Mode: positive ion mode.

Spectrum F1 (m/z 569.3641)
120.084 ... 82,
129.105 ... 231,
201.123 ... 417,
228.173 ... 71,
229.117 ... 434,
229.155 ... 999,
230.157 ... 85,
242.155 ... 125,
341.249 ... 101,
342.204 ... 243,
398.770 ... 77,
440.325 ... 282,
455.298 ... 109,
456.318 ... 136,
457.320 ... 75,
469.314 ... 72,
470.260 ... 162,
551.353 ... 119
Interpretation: Best ion formula, uncertain: C27H49N6O7+. A better scan would help confirm this. Confidence 0.80. Eluted at 275 s.
Peaks: 129.105 C6H13N2O+ | 228.173 C11H22N3O2+ | 229.117 C5H17N4O6+ | 242.155 C16H20NO+ | 440.325 C22H42N5O4+ | 455.298 C21H39N6O5+ | 456.318 C22H42N5O5+ | 470.260 C21H36N5O7+ loss of C6H13N | 551.353 C27H47N6O6+ loss of H2O

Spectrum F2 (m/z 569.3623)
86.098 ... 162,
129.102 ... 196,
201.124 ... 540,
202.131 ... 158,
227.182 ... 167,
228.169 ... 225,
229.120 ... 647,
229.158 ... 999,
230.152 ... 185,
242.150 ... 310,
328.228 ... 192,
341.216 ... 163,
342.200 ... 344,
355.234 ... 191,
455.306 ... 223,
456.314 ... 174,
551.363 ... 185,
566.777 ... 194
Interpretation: Best ion formula, uncertain: C27H49N6O7+. A better scan would help confirm this. Confidence 0.78. Eluted at 273 s.
Peaks: 86.098 C5H12N+ | 201.124 C9H17N2O3+ | 202.131 C7H16N5O2+ | 227.182 C17H23+ | 230.152 C10H20N3O3+ | 341.216 C11H29N6O6+ | 342.200 C11H28N5O7+ | 551.363 C27H47N6O6+ loss of H2O

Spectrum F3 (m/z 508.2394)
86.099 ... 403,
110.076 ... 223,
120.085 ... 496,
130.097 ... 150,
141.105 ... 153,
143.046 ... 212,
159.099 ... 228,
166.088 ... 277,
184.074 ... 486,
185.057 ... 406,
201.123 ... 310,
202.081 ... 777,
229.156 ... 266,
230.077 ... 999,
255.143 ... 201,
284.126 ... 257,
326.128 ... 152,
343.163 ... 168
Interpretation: Small ions: 141.105 C7H13N2O+, 130.097 C5H12N3O+. Eluted at 213 s.

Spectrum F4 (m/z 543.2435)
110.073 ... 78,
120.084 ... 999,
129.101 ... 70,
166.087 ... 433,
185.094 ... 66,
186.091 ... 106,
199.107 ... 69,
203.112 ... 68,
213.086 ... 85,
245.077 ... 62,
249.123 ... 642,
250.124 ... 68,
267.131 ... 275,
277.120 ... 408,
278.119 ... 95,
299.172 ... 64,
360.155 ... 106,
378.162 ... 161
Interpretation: Ion C27H35N4O8+, likely [M+H]+ of C27H34N4O8; structure open. Confidence 0.94. Eluted at 215 s.
Peaks: 110.073 C5H8N3+ | 166.087 C9H12NO2+ | 185.094 C8H13N2O3+ | 199.107 C4H15N4O5+ | 245.077 C9H13N2O6+ | 267.131 C8H19N4O6+ | 277.120 C14H17N2O4+ | 278.119 C18H16NO2+ | 378.162 C25H20N3O+
Possible structures for C27H34N4O8 [M+H]+ (probability): CC(O)C(NC(=O)C(CCC(=O)O)NC(=O)C(N)Cc1ccccc1)C(=O)NC(Cc1ccccc1)C(=O)O (in silico), p=0.16 | not listed, p=0.84

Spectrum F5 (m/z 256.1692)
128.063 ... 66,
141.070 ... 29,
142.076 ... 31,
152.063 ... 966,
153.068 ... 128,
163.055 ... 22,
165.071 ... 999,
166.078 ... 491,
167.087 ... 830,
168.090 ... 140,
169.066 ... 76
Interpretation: Ion formula C17H22NO+; adduct and structure open. Confidence 1.00. Eluted at 265 s.
Peaks: 167.087 C13H11+ loss of C4H11NO | 169.066 C12H9O+ loss of C5H13N

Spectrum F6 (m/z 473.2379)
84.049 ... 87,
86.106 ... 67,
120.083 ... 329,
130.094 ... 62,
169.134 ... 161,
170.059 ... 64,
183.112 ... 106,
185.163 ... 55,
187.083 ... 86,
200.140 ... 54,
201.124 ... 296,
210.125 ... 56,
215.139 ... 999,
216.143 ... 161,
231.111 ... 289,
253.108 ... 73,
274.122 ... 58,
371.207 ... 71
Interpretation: Ion C24H33N4O6+, likely [M+H]+ of C24H32N4O6; structure open. A better scan would help confirm this. Confidence 0.86. Eluted at 236 s.
Peaks: 169.134 C9H17N2O+ | 183.112 C9H15N2O2+ | 187.083 C6H11N4O3+ | 200.140 C9H18N3O2+ | 201.124 C9H17N2O3+ | 210.125 C10H16N3O2+ | 215.139 C10H19N2O3+ | 231.111 C8H15N4O4+ | 274.122 C14H16N3O3+
Possible structures for C24H32N4O6 [M+H]+ (probability): CC(C)C(NC(=O)C1CCCN1C(=O)C(Cc1ccccc1)NC(=O)C1CCC(=O)N1)C(=O)O (in silico), p=0.14 | not listed, p=0.86

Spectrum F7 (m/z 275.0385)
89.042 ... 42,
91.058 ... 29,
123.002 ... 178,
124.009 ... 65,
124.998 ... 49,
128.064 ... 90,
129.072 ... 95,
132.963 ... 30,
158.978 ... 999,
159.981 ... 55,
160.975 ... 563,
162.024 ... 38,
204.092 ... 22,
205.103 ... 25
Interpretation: Best ion formula, uncertain: C16H13Cl2+. Confidence 0.65. Eluted at 296 s.
Peaks: 123.002 C7H4Cl+ | 129.072 C10H9+ | 158.978 C7H5Cl2+

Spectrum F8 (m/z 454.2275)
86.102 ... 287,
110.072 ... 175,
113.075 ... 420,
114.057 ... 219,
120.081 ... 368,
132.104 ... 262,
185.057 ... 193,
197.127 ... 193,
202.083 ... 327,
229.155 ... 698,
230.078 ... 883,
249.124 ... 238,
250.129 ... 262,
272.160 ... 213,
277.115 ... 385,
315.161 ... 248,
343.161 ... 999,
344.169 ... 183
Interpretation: Small ions: 132.104 C6H14NO2+, 114.057 C5H8NO2+. Eluted at 243 s.

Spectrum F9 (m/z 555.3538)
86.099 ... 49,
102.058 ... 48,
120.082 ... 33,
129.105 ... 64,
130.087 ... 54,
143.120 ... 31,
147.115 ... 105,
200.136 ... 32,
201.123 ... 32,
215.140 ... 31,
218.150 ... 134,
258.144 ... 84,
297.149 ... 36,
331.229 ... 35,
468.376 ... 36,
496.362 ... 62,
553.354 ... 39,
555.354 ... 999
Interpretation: Small ions: 143.120 C7H15N2O+, 129.105 C6H13N2O+, 120.082 C8H10N+. Possible markers: 120.082 (phenylalanine immonium). Eluted at 215 s.

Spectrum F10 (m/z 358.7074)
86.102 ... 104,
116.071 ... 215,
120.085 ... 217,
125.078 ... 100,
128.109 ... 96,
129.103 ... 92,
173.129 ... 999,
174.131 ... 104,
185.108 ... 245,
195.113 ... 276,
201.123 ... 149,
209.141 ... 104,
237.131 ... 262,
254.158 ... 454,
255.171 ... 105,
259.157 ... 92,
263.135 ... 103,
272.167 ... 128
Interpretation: Small ions: 128.109 C7H14NO+, 116.071 C5H10NO2+. Eluted at 216 s.

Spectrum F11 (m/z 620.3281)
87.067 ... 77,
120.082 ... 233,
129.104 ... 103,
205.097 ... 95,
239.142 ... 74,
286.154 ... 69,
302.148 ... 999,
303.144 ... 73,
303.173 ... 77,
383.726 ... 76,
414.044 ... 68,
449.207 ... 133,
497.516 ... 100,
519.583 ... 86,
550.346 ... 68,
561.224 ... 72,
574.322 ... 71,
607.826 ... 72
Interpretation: Small ions: 129.104 C6H13N2O+. Candidate ion formulas, none certain: C30H46N5O9+ (score 0.10, explains 66%). Eluted at 267 s.

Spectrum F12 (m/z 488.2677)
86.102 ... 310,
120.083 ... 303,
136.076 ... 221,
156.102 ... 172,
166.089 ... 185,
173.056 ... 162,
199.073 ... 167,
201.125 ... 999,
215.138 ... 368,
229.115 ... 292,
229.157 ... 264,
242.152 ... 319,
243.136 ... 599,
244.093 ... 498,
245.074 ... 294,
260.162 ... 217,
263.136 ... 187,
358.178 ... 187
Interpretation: Ion C21H38N5O8+, likely [M+H]+ of C21H37N5O8; structure open. A better scan would help confirm this. Confidence 0.83. Eluted at 205 s.
Peaks: 136.076 C8H10NO+ | 156.102 C8H14NO2+ | 166.089 C9H12NO2+ | 199.073 C8H11N2O4+ | 201.125 C9H17N2O3+ | 229.115 C5H17N4O6+ | 229.157 C11H21N2O3+ | 242.152 C11H20N3O3+ | 243.136 C11H19N2O4+ | 244.093 C9H14N3O5+ | 260.162 C11H22N3O4+ | 263.136 C9H19N4O5+

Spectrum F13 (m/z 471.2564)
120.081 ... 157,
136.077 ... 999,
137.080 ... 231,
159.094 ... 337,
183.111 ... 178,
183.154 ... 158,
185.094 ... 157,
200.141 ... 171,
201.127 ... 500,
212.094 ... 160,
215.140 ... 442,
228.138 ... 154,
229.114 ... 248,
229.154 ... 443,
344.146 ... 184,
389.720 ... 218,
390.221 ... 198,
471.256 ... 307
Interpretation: Best ion formula, uncertain: C20H35N6O7+. This spectrum alone may not be enough to confirm it. Confidence 0.63. Eluted at 205 s.
Peaks: 120.081 C8H10N+ | 136.077 C8H10NO+ | 159.094 C10H11N2+ | 183.111 C4H15N4O4+ | 185.094 C8H13N2O3+ | 200.141 C9H18N3O2+ | 215.140 C10H19N2O3+ | 229.114 C5H17N4O6+ | 344.146 C14H22N3O7+ | 471.256 C20H35N6O7+ precursor
Possible structures for C20H34N6O7 [M+H]+ (probability): CC(C)CC(NC(=O)C(CCC(N)=O)NC(=O)C1CCCN1C(=O)C(N)CC(N)=O)C(=O)O (in silico), p=0.06 | CCC(C)C(NC(=O)C(CCC(N)=O)NC(=O)C1CCCN1C(=O)C(N)CC(N)=O)C(=O)O (in silico), p=0.04 | not listed, p=0.90

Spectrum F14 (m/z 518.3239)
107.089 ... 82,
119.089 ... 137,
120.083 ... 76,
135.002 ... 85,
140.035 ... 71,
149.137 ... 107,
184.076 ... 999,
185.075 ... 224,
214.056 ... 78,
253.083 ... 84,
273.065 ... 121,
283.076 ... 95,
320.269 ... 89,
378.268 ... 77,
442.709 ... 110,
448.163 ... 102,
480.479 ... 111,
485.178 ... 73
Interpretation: Best ion formula, uncertain: C26H49NO7P+. Confidence 0.60. Eluted at 368 s.
Peaks: 140.035 C6H6NO3+ | 253.083 C9H18O6P+ | 378.268 C22H36NO4+

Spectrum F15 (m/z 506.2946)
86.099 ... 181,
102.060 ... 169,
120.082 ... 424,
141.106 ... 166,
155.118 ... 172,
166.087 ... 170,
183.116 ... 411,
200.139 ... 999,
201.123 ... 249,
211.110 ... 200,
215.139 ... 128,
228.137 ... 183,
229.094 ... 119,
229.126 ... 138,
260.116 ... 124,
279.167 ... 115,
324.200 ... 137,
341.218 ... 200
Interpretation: Best ion formula, uncertain: C25H40N5O6+. A better scan would help confirm this. Confidence 0.75. Eluted at 250 s.
Peaks: 120.082 C8H10N+ | 155.118 C8H15N2O+ | 166.087 C9H12NO2+ | 183.116 C9H15N2O2+ | 200.139 C9H18N3O2+ | 211.110 C10H15N2O3+ | 215.139 C10H19N2O3+ | 229.094 C8H13N4O4+ | 229.126 C15H17O2+ | 279.167 C10H23N4O5+ | 324.200 C21H26NO2+ | 341.218 C16H29N4O4+

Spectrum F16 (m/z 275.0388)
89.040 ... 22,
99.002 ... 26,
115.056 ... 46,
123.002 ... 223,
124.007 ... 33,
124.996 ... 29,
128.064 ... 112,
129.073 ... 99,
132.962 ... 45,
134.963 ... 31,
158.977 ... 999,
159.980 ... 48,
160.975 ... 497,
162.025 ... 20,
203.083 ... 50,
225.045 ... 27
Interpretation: Best ion formula, uncertain: C16H13Cl2+. Confidence 0.65. Eluted at 292 s.
Peaks: 115.056 C9H7+ | 123.002 C7H4Cl+ | 132.962 C5H3Cl2+ | 158.977 C7H5Cl2+

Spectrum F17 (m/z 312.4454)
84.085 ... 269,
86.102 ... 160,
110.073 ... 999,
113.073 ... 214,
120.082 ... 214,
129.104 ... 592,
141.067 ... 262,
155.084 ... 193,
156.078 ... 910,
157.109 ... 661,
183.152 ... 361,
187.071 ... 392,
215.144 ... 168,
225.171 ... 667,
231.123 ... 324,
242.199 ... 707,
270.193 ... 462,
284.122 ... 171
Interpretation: No confident match or formula. Eluted at 205 s.

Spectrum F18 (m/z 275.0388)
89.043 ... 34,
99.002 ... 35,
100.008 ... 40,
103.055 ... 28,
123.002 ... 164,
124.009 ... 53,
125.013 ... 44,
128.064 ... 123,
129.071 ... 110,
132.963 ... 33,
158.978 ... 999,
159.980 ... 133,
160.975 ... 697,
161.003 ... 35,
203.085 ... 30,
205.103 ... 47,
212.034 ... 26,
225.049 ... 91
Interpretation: Best ion formula, uncertain: C16H13Cl2+. Confidence 0.65. Eluted at 290 s.
Peaks: 129.071 C10H9+ | 158.978 C7H5Cl2+ | 205.103 C16H13+ loss of Cl2 | 225.049 C15H10Cl+ loss of CH3Cl

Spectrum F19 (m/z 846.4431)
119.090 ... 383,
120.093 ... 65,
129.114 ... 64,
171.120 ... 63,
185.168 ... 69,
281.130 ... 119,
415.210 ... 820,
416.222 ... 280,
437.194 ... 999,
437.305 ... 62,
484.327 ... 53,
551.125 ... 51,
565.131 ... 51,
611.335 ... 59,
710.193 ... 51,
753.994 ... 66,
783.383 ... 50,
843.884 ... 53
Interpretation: Best ion formula, uncertain: C48H64NO12+. Another ion of the same compound would help confirm this. Confidence 0.72. Eluted at 360 s.
Peaks: 437.194 C33H25O+ | 437.305 C29H41O3+ | 551.125 C28H23O12+ | 783.383 C46H55O11+ loss of C2H9NO

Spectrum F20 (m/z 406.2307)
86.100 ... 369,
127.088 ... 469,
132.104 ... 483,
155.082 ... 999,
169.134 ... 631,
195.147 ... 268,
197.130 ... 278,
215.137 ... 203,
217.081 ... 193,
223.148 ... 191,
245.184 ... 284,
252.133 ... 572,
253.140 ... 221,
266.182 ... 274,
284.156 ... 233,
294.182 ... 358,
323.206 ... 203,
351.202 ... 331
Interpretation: No annotation. Eluted at 232 s.

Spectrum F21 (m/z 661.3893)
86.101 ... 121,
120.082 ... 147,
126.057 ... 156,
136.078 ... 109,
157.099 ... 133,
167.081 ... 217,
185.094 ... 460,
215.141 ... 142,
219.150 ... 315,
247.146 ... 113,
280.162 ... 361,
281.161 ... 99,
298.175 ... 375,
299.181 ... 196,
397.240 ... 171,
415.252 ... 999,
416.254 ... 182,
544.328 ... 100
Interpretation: Ion C33H53N6O8+, likely [M+H]+ of C33H52N6O8; structure open. A better scan would help confirm this. Confidence 0.74. Eluted at 242 s.
Peaks: 120.082 C8H10N+ | 126.057 C6H8NO2+ | 136.078 C8H10NO+ | 157.099 C7H13N2O2+ | 185.094 C8H13N2O3+ | 215.141 C10H19N2O3+ | 219.150 C13H19N2O+ | 247.146 C14H19N2O2+ | 280.162 C9H22N5O5+

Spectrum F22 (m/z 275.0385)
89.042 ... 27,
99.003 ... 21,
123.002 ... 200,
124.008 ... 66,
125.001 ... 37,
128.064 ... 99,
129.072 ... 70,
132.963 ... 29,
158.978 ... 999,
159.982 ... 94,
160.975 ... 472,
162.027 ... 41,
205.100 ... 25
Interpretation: Best ion formula, uncertain: C16H13Cl2+. Confidence 0.65. Eluted at 297 s.
Peaks: 123.002 C7H4Cl+ | 129.072 C10H9+ | 158.978 C7H5Cl2+

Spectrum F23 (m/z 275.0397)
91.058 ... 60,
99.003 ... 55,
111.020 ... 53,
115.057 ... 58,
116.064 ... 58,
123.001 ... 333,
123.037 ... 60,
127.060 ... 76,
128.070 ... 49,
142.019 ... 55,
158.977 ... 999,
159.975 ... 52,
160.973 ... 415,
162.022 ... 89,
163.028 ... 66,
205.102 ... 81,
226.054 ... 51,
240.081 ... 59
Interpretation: Best ion formula, uncertain: C16H13Cl2+. Confidence 0.65. Eluted at 288 s.
Peaks: 115.057 C9H7+ | 123.001 C7H4Cl+ | 158.977 C7H5Cl2+ | 205.102 C16H13+ loss of Cl2

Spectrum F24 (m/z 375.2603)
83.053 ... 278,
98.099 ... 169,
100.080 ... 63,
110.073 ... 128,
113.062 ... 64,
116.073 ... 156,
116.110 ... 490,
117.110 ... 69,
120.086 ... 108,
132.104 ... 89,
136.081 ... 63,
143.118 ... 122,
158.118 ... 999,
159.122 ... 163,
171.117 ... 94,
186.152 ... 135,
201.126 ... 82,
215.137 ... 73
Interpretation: Small ions: 132.104 C6H14NO2+, 116.073 C5H10NO2+, 113.062 C6H9O2+. Eluted at 210 s.

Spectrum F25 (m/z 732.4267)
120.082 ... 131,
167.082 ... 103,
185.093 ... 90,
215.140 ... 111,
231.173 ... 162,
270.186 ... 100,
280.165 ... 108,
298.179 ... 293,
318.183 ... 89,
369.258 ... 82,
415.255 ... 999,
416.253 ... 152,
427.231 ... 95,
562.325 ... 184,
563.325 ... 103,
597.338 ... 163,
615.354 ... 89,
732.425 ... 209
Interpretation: Ion C36H58N7O9+, likely [M+H]+ of C36H57N7O9; structure open. Confidence 0.88. Eluted at 246 s.
Peaks: 120.082 C8H10N+ | 167.082 C8H11N2O2+ | 185.093 C8H13N2O3+ | 215.140 C10H19N2O3+ | 231.173 C11H23N2O3+ | 270.186 C18H24NO+ | 318.183 C17H24N3O3+ | 427.231 C18H31N6O6+

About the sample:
Source: Homo sapiens
MS platform: maXis
Study design: Longitudinal sputum samples from six adults with cystic fibrosis were collected over about a year through stable periods, exacerbations and antibiotic treatment. The study examines how the microbiome and metabolome change over time and across disease states.
Extract: ethyl acetate and methanol
Clinical group: cystic fibrosis
Material: sputum
Method: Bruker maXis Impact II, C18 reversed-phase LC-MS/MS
Dataset: Longitudinal CF Sputum Samples
